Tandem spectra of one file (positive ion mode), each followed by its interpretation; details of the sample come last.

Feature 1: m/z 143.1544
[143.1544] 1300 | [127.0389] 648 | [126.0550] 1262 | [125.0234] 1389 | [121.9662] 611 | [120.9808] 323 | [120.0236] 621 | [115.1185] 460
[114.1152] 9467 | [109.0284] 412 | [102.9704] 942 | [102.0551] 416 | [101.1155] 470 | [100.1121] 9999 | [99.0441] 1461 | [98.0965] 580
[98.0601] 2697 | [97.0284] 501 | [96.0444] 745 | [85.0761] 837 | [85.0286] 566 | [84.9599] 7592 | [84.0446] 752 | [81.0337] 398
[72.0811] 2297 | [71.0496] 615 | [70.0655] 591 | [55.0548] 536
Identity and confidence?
Ion C8H19N2+, likely [M+H]+ of C8H18N2; structure open. (p = 0.81). Observed at 2.9 min.
Annotated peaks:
  m/z 143.1544 precursor
  m/z 100.1121 C6H14N+ (C2H5N lost)
  m/z 98.0965 C6H12N+ (C2H7N lost)
  m/z 85.0761 C4H9N2+ (C4H10 lost)
  m/z 72.0811 C4H10N+ (C4H9N lost)
  m/z 70.0655 C4H8N+ (C4H11N lost)
  m/z 55.0548 C4H7+ (C4H12N2 lost)

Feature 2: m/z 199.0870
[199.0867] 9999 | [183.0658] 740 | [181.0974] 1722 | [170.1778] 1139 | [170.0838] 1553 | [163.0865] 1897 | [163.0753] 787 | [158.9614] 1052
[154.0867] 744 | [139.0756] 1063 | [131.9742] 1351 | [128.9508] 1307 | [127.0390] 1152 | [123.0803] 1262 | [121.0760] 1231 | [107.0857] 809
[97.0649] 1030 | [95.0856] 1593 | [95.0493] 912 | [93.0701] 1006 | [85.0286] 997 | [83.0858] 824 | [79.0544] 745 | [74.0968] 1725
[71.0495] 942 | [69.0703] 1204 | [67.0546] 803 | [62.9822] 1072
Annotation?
Ion formula probably C12H11N2O+. This scan alone may not settle the call. Observed at 2.8 min.

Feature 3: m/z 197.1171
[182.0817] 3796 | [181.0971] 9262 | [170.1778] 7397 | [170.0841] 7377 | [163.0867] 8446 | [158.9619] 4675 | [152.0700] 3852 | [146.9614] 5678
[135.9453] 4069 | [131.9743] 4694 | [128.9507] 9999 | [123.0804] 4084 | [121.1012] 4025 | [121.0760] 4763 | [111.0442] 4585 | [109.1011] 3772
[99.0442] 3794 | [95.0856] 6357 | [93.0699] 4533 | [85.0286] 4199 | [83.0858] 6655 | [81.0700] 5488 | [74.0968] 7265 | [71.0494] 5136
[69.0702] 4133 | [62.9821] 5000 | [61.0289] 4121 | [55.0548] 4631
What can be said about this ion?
Ion formula probably C11H17O3+. This scan alone may not settle the call. Much of the strong signal is not assigned to this ion. Observed at 2.9 min.

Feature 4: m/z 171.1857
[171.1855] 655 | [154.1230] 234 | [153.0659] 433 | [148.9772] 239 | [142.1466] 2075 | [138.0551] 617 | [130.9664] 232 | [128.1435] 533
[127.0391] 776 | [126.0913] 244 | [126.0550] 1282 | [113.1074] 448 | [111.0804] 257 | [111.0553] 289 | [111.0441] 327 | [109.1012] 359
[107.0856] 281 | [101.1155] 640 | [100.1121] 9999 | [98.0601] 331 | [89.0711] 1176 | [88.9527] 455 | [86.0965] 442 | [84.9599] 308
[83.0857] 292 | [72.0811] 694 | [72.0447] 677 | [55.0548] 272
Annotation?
Ion C10H23N2+, likely [M+H]+ of C10H22N2; structure open. (p = 0.90). Observed at 2.9 min.
Annotated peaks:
  m/z 171.1855 precursor
  m/z 128.1435 C8H18N+ (C2H5N lost)
  m/z 113.1074 C6H13N2+ (C4H10 lost)
  m/z 100.1121 C6H14N+ (C4H9N lost)
  m/z 86.0965 C5H12N+ (C5H11N lost)
  m/z 72.0811 C4H10N+ (C6H13N lost)

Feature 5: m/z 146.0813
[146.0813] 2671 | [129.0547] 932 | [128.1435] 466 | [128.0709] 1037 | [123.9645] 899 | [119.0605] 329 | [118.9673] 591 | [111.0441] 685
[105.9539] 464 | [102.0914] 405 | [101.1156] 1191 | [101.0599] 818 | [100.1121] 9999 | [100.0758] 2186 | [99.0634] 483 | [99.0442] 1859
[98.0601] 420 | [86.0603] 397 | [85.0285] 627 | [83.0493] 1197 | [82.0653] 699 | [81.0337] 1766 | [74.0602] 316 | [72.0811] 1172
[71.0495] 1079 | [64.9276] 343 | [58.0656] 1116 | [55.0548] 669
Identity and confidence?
Ion formula C6H12NO3+; adduct and structure open. (p = 0.99). Observed at 3.1 min.
Annotated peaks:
  m/z 146.0813 precursor
  m/z 129.0547 C6H9O3+ (NH3 lost)
  m/z 128.0709 C6H10NO2+ (H2O lost)
  m/z 111.0441 C6H7O2+ (H2O + NH3 lost)
  m/z 102.0914 C5H12NO+ (CO2 lost)
  m/z 101.0599 C5H9O2+ (CH3NO lost)
  m/z 100.0758 C5H10NO+ (CH2O2 lost)
  m/z 99.0442 C5H7O2+ (CH5NO lost)
  m/z 98.0601 C5H8NO+ (CH4O2 lost)
  m/z 85.0285 C4H5O2+ (C2H7NO lost)
  m/z 83.0493 C5H7O+ (CH5NO2 lost)
  m/z 82.0653 C5H8N+ (CH2O2 + H2O lost)
  m/z 81.0337 C5H5O+ (CH7NO2 lost)
  m/z 72.0811 C4H10N+ (C2H2O3 lost)
  m/z 71.0495 C4H7O+ (C2H5NO2 lost)
  m/z 58.0656 C3H8N+ (C3H4O3 lost)
  m/z 55.0548 C4H7+ (C2H5NO3 lost)
Possible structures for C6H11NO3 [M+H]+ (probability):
  0.09 5-oxo-norleucine, CC(=O)CCC(N)C(=O)O
  0.03 6-amino-2-oxohexanoic acid, NCCCCC(=O)C(=O)O
  0.88 something else

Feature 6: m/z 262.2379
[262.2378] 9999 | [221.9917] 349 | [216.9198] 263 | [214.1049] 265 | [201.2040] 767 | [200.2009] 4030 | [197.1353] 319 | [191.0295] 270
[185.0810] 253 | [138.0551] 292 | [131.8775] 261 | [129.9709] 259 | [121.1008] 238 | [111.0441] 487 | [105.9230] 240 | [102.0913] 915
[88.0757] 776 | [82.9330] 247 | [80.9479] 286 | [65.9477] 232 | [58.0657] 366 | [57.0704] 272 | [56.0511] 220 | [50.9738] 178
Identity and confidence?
Tentatively 2-[2-(2-hydroxyethoxy)ethyl-octylamino]ethanol, CCCCCCCCN(CCO)CCOCCO (C14H31NO3, [M+H]+). Class: Organonitrogen compounds. (p = 0.70). Observed at 3.0 min.
Annotated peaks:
  m/z 262.2378 precursor
  m/z 200.2009 C12H26NO+ (C2H6O2 lost)
  m/z 121.1008 C9H13+
  m/z 102.0913 C5H12NO+
  m/z 88.0757 C4H10NO+
  m/z 58.0657 C3H8N+
  m/z 57.0704 C4H9+
Possible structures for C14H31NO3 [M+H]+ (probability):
  0.70 2-[2-(2-hydroxyethoxy)ethyl-octylamino]ethanol, CCCCCCCCN(CCO)CCOCCO
  0.30 something else

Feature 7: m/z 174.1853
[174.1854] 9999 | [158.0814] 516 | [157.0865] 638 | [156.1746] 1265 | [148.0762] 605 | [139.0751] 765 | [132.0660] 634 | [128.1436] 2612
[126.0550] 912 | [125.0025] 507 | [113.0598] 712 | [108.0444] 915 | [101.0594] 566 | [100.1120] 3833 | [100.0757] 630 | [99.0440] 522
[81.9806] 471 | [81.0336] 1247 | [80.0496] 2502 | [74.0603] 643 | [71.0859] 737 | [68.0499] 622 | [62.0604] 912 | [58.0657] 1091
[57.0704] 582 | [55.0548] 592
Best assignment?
Ion C10H24NO+, likely [M+H]+ of C10H23NO; structure open. Observed at 2.9 min.

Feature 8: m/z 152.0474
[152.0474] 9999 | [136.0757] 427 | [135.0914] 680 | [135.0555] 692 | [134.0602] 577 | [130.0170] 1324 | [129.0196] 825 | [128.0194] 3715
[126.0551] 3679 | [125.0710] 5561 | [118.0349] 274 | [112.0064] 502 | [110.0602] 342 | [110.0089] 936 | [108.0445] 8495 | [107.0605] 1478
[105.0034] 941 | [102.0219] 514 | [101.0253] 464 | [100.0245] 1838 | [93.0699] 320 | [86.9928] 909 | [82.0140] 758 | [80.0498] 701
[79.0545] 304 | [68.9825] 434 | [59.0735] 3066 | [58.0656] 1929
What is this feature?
Low-mass fragments fit 108.0445 C6H6NO+, 80.0498 C5H6N+, 58.0656 C3H8N+. No confident formula. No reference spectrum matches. Observed at 3.1 min.

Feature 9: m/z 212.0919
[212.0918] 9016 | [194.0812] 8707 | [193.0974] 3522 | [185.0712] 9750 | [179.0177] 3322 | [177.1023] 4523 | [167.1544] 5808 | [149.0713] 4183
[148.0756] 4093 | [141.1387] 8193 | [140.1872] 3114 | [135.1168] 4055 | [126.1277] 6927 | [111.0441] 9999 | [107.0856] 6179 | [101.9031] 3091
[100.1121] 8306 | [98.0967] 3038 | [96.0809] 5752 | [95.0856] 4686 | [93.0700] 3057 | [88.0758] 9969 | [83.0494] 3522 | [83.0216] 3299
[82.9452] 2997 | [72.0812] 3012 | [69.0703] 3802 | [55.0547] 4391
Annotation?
Mass differences fit H2O to 194.0812, CH2O2 + H2O to 148.0756, C5H7NO3 to 83.0494. Low-mass fragments fit 148.0756 C9H10NO+, 111.0441 C6H7O2+, 107.0856 C8H11+, 98.0967 C6H12N+, 96.0809 C6H10N+, 95.0856 C7H11+, 93.0700 C7H9+, 88.0758 C4H10NO+, 83.0494 C5H7O+, 72.0812 C4H10N+, 69.0703 C5H9+, 55.0547 C4H7+. No confident formula. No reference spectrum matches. Observed at 3.2 min.

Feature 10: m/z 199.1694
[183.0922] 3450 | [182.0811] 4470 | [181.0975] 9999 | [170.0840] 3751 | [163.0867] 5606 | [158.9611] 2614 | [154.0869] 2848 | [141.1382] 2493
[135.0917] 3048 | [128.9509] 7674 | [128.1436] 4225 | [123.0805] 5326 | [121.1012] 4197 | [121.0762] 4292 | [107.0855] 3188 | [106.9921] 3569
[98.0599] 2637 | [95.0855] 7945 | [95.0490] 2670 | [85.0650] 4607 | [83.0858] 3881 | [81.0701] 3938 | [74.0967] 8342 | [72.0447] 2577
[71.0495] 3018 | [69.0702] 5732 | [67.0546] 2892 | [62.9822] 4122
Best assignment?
Ion C12H23O2+, likely [M+H]+ of C12H22O2; structure open. Observed at 2.9 min.

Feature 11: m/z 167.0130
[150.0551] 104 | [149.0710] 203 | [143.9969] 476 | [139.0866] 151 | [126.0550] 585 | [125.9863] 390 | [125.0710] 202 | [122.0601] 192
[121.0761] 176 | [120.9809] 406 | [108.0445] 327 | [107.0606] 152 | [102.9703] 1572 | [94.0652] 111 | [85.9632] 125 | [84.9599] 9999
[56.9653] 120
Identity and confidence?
Probably not a sample metabolite as such: calcium adduct ion, CaC5H7N2O2+. (p = 0.65). Observed at 3.0 min.

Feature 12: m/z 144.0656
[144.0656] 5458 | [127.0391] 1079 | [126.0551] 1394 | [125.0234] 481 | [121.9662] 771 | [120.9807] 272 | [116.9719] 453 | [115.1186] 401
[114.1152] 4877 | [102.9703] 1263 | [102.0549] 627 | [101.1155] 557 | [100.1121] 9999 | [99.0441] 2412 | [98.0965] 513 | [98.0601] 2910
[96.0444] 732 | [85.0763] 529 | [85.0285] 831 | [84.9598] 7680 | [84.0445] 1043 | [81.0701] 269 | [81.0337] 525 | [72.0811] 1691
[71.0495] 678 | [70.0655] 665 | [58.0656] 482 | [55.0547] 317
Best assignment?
Ion formula C6H10NO3+; adduct and structure open. This scan alone may not settle the call. Much of the strong signal is not assigned to this ion. Observed at 2.7 min.

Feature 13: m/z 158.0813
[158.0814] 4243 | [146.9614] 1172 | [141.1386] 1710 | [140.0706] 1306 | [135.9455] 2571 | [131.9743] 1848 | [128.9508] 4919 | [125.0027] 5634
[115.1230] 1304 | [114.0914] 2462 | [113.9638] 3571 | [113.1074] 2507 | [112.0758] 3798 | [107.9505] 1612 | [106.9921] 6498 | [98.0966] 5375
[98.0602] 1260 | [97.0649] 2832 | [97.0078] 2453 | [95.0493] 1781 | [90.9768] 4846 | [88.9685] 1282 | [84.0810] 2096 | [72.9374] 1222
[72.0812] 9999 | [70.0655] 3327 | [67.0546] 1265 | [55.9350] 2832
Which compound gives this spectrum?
Ion C7H12NO3+, likely [M+H]+ of C7H11NO3; structure open. Much of the strong signal is not assigned to this ion. Observed at 3.2 min.

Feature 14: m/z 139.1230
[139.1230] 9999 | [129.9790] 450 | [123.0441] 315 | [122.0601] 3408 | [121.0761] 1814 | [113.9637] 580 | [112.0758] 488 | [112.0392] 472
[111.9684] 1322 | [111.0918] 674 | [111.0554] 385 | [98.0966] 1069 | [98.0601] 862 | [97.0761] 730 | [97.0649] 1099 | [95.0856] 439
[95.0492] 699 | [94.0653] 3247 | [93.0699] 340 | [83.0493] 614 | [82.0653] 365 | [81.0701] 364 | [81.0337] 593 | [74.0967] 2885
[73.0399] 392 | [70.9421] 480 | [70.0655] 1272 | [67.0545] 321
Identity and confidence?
Ion formula probably C8H15N2+. Observed at 2.9 min.

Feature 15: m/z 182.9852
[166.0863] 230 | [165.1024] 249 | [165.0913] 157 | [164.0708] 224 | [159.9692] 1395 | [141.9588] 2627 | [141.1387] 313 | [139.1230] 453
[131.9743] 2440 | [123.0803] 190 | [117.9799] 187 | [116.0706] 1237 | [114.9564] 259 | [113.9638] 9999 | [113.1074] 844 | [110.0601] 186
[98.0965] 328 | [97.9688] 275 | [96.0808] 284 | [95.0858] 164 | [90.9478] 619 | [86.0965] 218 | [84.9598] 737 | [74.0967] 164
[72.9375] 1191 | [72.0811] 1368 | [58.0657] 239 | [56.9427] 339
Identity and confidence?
Likely inorganic or metal-containing ion. (p = 0.80). Observed at 3.1 min.

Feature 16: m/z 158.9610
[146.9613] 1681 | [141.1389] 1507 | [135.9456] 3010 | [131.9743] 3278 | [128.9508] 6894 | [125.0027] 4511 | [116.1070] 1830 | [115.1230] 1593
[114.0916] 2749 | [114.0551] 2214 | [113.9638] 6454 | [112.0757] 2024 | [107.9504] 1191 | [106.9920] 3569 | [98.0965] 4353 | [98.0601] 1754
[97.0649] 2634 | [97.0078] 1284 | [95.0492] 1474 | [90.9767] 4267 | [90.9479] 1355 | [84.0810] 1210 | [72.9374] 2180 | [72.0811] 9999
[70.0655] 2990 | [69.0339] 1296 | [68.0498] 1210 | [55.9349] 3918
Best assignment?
Likely inorganic or metal-containing ion. (p = 0.80). Observed at 3.1 min.

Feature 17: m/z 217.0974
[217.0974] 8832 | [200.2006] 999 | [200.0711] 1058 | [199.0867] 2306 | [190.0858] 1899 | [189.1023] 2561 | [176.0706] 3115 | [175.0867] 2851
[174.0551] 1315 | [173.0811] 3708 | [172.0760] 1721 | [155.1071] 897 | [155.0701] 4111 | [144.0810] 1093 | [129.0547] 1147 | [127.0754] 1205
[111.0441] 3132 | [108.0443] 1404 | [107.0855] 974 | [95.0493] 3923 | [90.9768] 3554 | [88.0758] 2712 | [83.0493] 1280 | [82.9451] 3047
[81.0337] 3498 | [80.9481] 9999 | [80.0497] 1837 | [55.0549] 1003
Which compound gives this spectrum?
Ion formula C12H13N2O2+; adduct and structure open. (p = 0.99). Observed at 3.2 min.
Annotated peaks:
  m/z 217.0974 precursor
  m/z 200.0711 C12H10NO2+ (NH3 lost)
  m/z 199.0867 C12H11N2O+ (H2O lost)
  m/z 190.0858 C11H12NO2+ (HCN lost)
  m/z 189.1023 C11H13N2O+ (CO lost)
  m/z 176.0706 C10H10NO2+ (C2H3N lost)
  m/z 175.0867 C10H11N2O+ (C2H2O lost)
  m/z 174.0551 C10H8NO2+ (C2H5N lost)
  m/z 172.0760 C11H10NO+ (CH3NO lost)
  m/z 144.0810 C10H10N+ (C2H3NO2 lost)
  m/z 111.0441 C6H7O2+
  m/z 108.0443 C6H6NO+
  m/z 107.0855 C8H11+
  m/z 95.0493 C6H7O+
  m/z 83.0493 C5H7O+
  m/z 81.0337 C5H5O+
  m/z 80.0497 C5H6N+
  m/z 55.0549 C4H7+

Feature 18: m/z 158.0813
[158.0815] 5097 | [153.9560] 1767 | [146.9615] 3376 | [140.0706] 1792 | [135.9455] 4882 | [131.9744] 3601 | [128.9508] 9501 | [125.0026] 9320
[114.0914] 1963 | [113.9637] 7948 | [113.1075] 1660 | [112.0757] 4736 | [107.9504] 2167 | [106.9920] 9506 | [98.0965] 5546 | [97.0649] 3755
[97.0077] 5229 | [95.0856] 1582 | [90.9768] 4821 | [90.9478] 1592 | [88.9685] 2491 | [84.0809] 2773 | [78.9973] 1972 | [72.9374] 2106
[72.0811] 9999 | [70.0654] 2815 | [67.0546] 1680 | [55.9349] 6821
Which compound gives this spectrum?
Ion formula probably C7H12NO3+. Much of the strong signal is not assigned to this ion. Observed at 2.8 min.

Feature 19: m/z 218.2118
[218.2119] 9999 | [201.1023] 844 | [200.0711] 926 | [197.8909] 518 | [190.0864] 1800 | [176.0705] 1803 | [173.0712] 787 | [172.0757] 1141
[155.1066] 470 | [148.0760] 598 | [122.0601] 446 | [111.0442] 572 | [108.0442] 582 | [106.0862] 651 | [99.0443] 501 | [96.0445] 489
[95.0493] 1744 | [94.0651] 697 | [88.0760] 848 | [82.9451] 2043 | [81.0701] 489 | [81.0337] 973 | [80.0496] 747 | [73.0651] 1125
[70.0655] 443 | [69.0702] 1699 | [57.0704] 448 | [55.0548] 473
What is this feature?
Ion formula C12H28NO2+; adduct and structure open. This scan alone may not settle the call. Observed at 3.2 min.

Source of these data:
Acquired on: Q Exactive
Method: no injection blank
Run type: blank
Keywords: Human milk, Breastmilk
MassIVE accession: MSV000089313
